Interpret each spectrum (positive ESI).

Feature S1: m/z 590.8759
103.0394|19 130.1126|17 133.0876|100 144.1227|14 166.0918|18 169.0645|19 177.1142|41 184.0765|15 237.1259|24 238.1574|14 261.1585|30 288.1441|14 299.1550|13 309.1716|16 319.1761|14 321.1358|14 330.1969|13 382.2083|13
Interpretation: By mass alone: 103.0394 C4H7O3+. No confident formula. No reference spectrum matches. It comes off at 174 s.

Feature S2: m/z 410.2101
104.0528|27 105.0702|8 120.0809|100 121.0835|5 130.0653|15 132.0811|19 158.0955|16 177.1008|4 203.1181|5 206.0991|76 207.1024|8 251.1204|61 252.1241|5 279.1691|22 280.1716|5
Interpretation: Tentatively Met-Phe-Leu, CSCCC(N)C(=O)NC(Cc1ccccc1)C(=O)NC(CC(C)C)C(=O)O or a related isomer (C20H31N3O4S, [M+H]+). Estimated probability 0.52. It comes off at 172 s.
Peak formulas, by exact mass: 104.0528: C4H10NS+; 105.0702: C8H9+; 120.0809: C8H10N+; 130.0653: C9H8N+; 132.0811: C9H10N+; 158.0955: C11H12N+; 177.1008: C10H13N2O+; 203.1181: C12H15N2O+; 206.0991: C12H16NS+; 251.1204: C13H19N2OS+; 279.1691: C15H23N2O3+
Ranked candidates for C20H31N3O4S [M+H]+: Met-Phe-Leu, CSCCC(N)C(=O)NC(Cc1ccccc1)C(=O)NC(CC(C)C)C(=O)O: 0.44; Met-Phe-Ile, CCC(C)C(NC(=O)C(Cc1ccccc1)NC(=O)C(N)CCSC)C(=O)O: 0.06; something else: 0.50

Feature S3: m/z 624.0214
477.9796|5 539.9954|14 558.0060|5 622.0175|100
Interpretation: Likely inorganic or metal-containing ion. Estimated probability 0.80. It comes off at 214 s.

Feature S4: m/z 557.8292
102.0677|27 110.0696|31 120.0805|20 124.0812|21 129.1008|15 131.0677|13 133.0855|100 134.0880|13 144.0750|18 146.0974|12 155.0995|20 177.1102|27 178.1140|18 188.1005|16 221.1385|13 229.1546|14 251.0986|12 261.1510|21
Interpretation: By mass alone: 146.0974 C10H12N+, 120.0805 C8H10N+. Possible markers: 120.0805 (phenylalanine immonium). No confident formula. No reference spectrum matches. It comes off at 172 s.

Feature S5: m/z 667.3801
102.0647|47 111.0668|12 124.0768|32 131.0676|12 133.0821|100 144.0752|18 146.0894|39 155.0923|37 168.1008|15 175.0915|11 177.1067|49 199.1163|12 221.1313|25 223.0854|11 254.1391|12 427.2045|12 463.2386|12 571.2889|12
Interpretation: By mass alone: 124.0768 C7H10NO+. No confident formula. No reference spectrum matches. It comes off at 185 s.

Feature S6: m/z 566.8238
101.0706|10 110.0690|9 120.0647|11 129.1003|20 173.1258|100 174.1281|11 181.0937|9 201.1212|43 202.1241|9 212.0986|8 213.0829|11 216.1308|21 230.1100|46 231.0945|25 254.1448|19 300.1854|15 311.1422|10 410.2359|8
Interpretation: By mass alone: 120.0647 C4H10NO3+, 101.0706 C4H9N2O+. No confident formula. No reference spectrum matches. It comes off at 151 s.

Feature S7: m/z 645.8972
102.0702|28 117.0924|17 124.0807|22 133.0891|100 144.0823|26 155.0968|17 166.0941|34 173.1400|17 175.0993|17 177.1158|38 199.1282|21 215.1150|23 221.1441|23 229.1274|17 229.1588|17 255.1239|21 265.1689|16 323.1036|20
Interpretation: By mass alone: 117.0924 C6H13O2+. No confident formula. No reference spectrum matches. It comes off at 176 s.

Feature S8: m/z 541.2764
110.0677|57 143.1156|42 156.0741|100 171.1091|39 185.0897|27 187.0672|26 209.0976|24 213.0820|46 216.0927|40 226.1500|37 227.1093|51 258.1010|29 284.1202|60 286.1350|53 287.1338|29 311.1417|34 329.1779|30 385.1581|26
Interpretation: Tentative composition C27H37N6O6+. The call may need more than this one scan. Estimated probability 0.58. It comes off at 150 s.
Peak formulas, by exact mass: 213.0820: C4H13N4O6+; 226.1500: C6H20N5O4+; 258.1010: C17H12N3+; 286.1350: C19H16N3+; 287.1338: C11H19N4O5+; 311.1417: C18H19N2O3+; 329.1779: C21H21N4+

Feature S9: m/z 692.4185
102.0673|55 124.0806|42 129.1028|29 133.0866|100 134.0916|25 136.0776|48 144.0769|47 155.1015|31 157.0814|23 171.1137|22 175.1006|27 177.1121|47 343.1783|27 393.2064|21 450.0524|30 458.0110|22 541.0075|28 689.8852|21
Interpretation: Tentative composition C42H54N5O4+. A better scan would help confirm this. Estimated probability 0.74. It comes off at 177 s.
Peak formulas, by exact mass: 129.1028: C6H13N2O+; 144.0769: C5H10N3O2+; 171.1137: C8H15N2O2+

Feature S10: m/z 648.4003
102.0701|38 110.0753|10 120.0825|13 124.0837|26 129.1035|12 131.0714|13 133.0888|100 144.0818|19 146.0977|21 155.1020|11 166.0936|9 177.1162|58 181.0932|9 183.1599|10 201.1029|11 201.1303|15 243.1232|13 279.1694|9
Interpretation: By mass alone: 146.0977 C10H12N+, 144.0818 C10H10N+, 129.1035 C6H13N2O+. No confident formula. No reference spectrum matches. It comes off at 175 s.

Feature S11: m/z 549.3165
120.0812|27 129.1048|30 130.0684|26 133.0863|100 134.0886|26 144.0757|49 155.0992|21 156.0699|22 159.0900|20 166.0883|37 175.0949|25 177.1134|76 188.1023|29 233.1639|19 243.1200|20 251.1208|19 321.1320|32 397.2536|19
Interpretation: By mass alone: 144.0757 C5H10N3O2+, 120.0812 C8H10N+. Possible markers: 120.0812 (phenylalanine immonium). No confident formula. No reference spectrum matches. It comes off at 172 s.

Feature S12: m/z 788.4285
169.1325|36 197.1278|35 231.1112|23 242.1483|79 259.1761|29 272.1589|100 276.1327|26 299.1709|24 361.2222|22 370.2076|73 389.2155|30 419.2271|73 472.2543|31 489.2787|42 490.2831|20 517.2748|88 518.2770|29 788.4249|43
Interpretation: Tentative composition C37H58N9O10+. Estimated probability 0.53. It comes off at 169 s.
Peak formulas, by exact mass: 197.1278: C10H17N2O2+; 259.1761: C11H23N4O3+; 788.4249: C37H58N9O10+ precursor

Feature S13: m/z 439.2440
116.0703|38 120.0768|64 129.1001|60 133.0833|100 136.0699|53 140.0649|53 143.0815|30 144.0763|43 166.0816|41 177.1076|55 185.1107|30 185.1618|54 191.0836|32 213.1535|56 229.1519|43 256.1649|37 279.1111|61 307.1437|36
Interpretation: By mass alone: 116.0703 C5H10NO2+. No confident formula. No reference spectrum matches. It comes off at 167 s.

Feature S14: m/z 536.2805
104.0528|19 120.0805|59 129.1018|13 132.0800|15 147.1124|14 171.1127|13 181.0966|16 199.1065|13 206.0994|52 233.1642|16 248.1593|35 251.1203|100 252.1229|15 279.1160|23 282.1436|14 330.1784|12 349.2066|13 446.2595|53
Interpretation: Tentative composition C28H42NO9+. The call may need more than this one scan. Much of the strong signal is not assigned to this ion. It comes off at 169 s.

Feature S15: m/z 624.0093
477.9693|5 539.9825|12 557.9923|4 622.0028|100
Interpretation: Likely inorganic or metal-containing ion. A better scan would help confirm this. Estimated probability 0.78. It comes off at 212 s.

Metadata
Organism: Homo sapiens
MS platform: maXis
Material: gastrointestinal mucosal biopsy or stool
Method: organic extract, maXis
Data set: Human dataset
Keywords: Human, Gastrointestinal tract
